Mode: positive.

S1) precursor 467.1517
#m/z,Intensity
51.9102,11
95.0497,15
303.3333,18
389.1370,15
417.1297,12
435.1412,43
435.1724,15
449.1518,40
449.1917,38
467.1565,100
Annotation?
Small ions: 95.0497 C6H7O+. No formula scored well. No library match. RT = 371 s

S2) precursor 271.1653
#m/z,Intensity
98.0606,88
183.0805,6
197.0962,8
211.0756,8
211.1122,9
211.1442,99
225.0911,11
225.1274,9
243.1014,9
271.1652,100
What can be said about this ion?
Tentative composition C13H23N2O4+. Another ion of the same compound would help confirm this. (p = 0.82). RT = 374 s.
Peak formulas, by exact mass: 271.1652 C13H23N2O4+ (precursor); 211.1442 C11H19N2O2+ (loss of C2H4O2); 98.0606 C5H8NO+ (loss of C8H15NO3)

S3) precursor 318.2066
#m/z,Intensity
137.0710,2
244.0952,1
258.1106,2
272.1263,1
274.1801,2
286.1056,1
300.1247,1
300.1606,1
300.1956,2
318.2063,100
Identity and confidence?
Tentative composition C19H28NO3+. RT = 374 s

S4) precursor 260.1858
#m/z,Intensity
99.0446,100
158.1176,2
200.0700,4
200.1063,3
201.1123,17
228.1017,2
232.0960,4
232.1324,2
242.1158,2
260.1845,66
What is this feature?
Neutral losses: C3H9N to 201.1123. Candidate ion formulas, none certain: C13H26NO4+, score 0.53. Under C13H26NO4+: main product ions: 201.1123 C10H17O4+, 99.0446 C5H7O2+. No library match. RT = 375 s

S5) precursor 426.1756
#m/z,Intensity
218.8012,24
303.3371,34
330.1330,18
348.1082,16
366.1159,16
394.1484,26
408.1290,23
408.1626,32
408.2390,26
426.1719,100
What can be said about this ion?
No formula scored well. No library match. RT = 376 s

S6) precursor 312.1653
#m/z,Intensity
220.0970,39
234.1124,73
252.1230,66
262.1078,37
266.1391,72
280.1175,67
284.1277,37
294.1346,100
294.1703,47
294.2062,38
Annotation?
No formula scored well. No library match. RT = 377 s

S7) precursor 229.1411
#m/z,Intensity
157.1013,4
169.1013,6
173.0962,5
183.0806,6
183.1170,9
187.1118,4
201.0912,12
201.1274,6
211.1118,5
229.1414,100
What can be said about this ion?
No formula scored well. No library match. RT = 379 s

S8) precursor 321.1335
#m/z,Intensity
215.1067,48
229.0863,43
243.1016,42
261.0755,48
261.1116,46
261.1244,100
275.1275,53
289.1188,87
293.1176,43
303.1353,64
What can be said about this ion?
The ion is C17H21O6+. RT = 379 s

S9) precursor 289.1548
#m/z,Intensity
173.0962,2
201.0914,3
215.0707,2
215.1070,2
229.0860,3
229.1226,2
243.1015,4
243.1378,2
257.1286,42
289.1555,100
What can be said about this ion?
Ion C16H21N2O3+, likely [M+H]+ of C16H20N2O3; structure open. (p = 0.78). RT = 379 s.
Chance of each structure for C16H20N2O3 [M+H]+: COC(=O)c1ccc(C)cc1C1=NC(C)(C(C)C)C(=O)N1 (6%); Imazamethabenz methyl (meta), COC(=O)c1cc(C)ccc1C1=NC(C)(C(C)C)C(=O)N1 (4%); something else (90%)
Peak formulas, by exact mass: 289.1555 C16H21N2O3+ (precursor); 257.1286 C15H17N2O2+ (loss of CH4O); 243.1015 C15H15O3+ (loss of CH6N2); 229.1226 C15H17O2+ (loss of CH4N2O); 229.0860 C14H13O3+ (loss of C2H8N2); 215.1070 C14H15O2+ (loss of C2H6N2O); 215.0707 C13H11O3+ (loss of C3H10N2); 201.0914 C13H13O2+ (loss of C3H8N2O); 173.0962 C12H13O+ (loss of C4H8N2O2)

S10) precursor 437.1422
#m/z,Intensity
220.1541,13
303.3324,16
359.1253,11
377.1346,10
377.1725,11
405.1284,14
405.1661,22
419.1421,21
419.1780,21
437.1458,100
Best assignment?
Tentative composition C21H25O10+. A better scan would help confirm this. RT = 380 s

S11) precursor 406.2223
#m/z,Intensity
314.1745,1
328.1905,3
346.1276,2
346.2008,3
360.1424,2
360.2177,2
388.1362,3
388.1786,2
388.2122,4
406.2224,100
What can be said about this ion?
Ion C22H32NO6+, likely [M+H]+ of C22H31NO6; structure open. RT = 381 s

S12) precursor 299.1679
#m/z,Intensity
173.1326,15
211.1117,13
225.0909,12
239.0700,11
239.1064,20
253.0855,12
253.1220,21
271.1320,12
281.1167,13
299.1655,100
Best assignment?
No formula scored well. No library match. RT = 381 s

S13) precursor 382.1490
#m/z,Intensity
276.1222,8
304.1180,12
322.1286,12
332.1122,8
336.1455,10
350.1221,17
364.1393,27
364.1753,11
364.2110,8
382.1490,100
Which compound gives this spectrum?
Neutral losses: H2O to 364.1393, CH2O2 to 336.1455, C2H4O2 to 322.1286. No formula scored well. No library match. RT = 382 s

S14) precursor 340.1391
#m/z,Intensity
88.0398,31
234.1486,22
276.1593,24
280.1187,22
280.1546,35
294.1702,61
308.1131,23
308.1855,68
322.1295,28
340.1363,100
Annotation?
Tentative composition C16H22NO7+. RT = 382 s

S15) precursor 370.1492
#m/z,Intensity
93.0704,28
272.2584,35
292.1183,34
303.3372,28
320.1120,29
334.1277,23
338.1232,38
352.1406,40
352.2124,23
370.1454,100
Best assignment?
Tentative composition C17H24NO8+. A better scan would help confirm this. (p = 0.84). RT = 383 s.
Peak formulas, by exact mass: 352.1406 C17H22NO7+ (loss of H2O); 292.1183 C15H18NO5+ (loss of C2H6O3); 93.0704 C7H9+

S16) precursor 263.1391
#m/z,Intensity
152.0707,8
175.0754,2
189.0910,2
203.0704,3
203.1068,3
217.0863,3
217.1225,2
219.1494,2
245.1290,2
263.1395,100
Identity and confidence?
Tentative composition C14H19N2O3+. This spectrum alone may not be enough to confirm it. (p = 0.71). RT = 384 s.
Peak formulas, by exact mass: 263.1395 C14H19N2O3+ (precursor); 245.1290 C14H17N2O2+ (loss of H2O); 219.1494 C13H19N2O+ (loss of CO2); 217.0863 C13H13O3+ (loss of CH6N2); 203.1068 C13H15O2+ (loss of CH4N2O); 203.0704 C12H11O3+ (loss of C2H8N2); 189.0910 C12H13O2+ (loss of C2H6N2O); 175.0754 C11H11O2+ (loss of C3H8N2O); 152.0707 C8H10NO2+ (loss of C6H9NO)

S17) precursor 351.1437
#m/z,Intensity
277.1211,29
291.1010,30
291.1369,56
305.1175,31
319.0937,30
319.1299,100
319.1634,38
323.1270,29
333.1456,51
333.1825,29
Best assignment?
The ion is C18H23O7+. A better scan would help confirm this. RT = 385 s

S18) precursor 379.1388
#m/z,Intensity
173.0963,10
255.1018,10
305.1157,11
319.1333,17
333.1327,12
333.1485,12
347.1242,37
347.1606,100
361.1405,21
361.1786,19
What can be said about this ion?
Tentative composition C19H23O8+. RT = 385 s

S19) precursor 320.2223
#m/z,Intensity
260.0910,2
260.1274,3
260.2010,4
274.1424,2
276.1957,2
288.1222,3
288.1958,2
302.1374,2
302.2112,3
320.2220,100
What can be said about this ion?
Tentative composition C19H30NO3+. RT = 387 s

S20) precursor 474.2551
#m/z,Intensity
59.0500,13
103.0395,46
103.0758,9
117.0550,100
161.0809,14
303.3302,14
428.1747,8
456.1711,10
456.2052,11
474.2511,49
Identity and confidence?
Tentative composition C19H40NO12+. (p = 0.78). RT = 388 s.
Peak formulas, by exact mass: 474.2511 C19H40NO12+ (precursor); 161.0809 C7H13O4+; 117.0550 C5H9O3+; 103.0758 C5H11O2+; 103.0395 C4H7O3+; 59.0500 C3H7O+

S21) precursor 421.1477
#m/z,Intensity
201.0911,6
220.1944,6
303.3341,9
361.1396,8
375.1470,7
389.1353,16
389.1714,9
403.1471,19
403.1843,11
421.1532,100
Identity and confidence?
No formula scored well. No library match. RT = 389 s

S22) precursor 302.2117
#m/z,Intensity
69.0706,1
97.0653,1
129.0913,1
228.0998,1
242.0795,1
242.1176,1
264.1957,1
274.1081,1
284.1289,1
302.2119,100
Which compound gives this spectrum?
Tentative composition C19H28NO2+. Another ion of the same compound would help confirm this. RT = 389 s

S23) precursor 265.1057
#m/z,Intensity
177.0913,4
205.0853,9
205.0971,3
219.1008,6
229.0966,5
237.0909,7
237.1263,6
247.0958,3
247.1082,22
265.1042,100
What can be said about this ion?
Neutral losses: H2O to 247.0958, CH2O2 to 219.1008, C2H4O2 to 205.0853. No formula scored well. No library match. RT = 390 s

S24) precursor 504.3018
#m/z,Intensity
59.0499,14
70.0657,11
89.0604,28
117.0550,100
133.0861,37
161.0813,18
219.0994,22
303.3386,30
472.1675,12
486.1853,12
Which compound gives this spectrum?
Tentative composition C21H46NO12+. (p = 0.90). RT = 391 s.
Chance of each structure for C21H42O12 [M+NH4]+: O=C(O)CCOCCOCCOCCOCCOCCOCCOCCOCCOCCO (14%); COC(=O)COCCOCCOCCOCCOCCOCCOCCOCCOCCO (6%); something else (80%)
Peak formulas, by exact mass: 161.0813 C7H13O4+; 133.0861 C6H13O3+; 117.0550 C5H9O3+; 89.0604 C4H9O2+; 70.0657 C4H8N+; 59.0499 C3H7O+

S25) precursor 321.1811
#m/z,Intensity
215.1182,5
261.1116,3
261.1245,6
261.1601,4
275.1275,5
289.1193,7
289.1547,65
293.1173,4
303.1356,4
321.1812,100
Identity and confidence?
Tentative composition C17H25N2O4+. A better scan would help confirm this. (p = 0.73). RT = 391 s.
Peak formulas, by exact mass: 321.1812 C17H25N2O4+ (precursor); 289.1547 C16H21N2O3+ (loss of CH4O); 261.1601 C15H21N2O2+ (loss of C2H4O2); 261.1245 C14H17N2O3+ (loss of C3H8O); 215.1182 C13H15N2O+ (loss of C4H10O3)

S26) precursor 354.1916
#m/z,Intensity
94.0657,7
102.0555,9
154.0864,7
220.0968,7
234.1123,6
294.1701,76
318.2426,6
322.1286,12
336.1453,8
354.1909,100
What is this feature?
Tentative composition C18H28NO6+. (p = 0.72). RT = 392 s.
Peak formulas, by exact mass: 354.1909 C18H28NO6+ (precursor); 294.1701 C16H24NO4+ (loss of C2H4O2); 220.0968 C12H14NO3+ (loss of C6H14O3); 154.0864 C8H12NO2+; 102.0555 C4H8NO2+; 94.0657 C6H8N+

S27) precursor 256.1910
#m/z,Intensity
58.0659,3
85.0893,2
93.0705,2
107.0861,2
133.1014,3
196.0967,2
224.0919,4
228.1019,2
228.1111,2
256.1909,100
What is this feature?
The ion is C14H26NO3+. RT = 392 s

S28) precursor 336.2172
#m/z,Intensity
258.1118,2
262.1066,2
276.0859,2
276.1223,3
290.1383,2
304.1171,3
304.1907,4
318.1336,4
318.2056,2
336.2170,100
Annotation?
Tentative composition C19H30NO4+. A better scan would help confirm this. RT = 393 s

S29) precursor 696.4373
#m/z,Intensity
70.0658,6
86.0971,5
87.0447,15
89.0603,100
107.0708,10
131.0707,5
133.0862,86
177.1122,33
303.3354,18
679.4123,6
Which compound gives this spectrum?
[M+NH4]+ of C30H62O16, probably HO-PEG15-OH, OCCOCCOCCOCCOCCOCCOCCOCCOCCOCCOCCOCCOCCOCCOCCO. (p = 0.86). RT = 393 s.
Chance of each structure for C30H62O16 [M+NH4]+: HO-PEG15-OH, OCCOCCOCCOCCOCCOCCOCCOCCOCCOCCOCCOCCOCCOCCOCCO (86%); something else (14%)
Peak formulas, by exact mass: 679.4123 C30H63O16+ (loss of NH3); 177.1122 C8H17O4+ (piece *CCOCCOCCOCCO); 133.0862 C6H13O3+ (piece *CCOCCOCCO); 131.0707 C6H11O3+; 107.0708 C4H11O3+ (piece *OCCOCCO); 89.0603 C4H9O2+ (piece *CCOCCO); 87.0447 C4H7O2+

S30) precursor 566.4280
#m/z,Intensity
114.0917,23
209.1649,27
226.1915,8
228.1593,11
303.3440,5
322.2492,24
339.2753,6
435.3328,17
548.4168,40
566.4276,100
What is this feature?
[M+H]+ of C30H55N5O5; best candidate, uncertain: O=C1CCCCCNC(=O)CCCCCNC(=O)CCCCCNC(=O)CCCCCNC(=O)CCCCCN1. (p = 0.58). RT = 394 s.
Chance of each structure for C30H55N5O5 [M+H]+: O=C1CCCCCNC(=O)CCCCCNC(=O)CCCCCNC(=O)CCCCCNC(=O)CCCCCN1 (58%); something else (42%)
Peak formulas, by exact mass: 566.4276 C30H56N5O5+ (precursor); 548.4168 C30H54N5O4+ (loss of H2O); 435.3328 C24H43N4O3+ (loss of C6H13NO2); 339.2753 C18H35N4O2+; 322.2492 C18H32N3O2+; 228.1593 C12H22NO3+; 226.1915 C12H24N3O+; 209.1649 C12H21N2O+; 114.0917 C6H12NO+

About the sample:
Listed for the study as a whole: Synechococcus, environmental samples
Acquired on: Orbitrap QExactive HF
Preparation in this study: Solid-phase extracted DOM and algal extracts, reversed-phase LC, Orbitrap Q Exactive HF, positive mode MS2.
Material: marine DOM
Study: DOM Interlab-LCMS 2021 - lab15
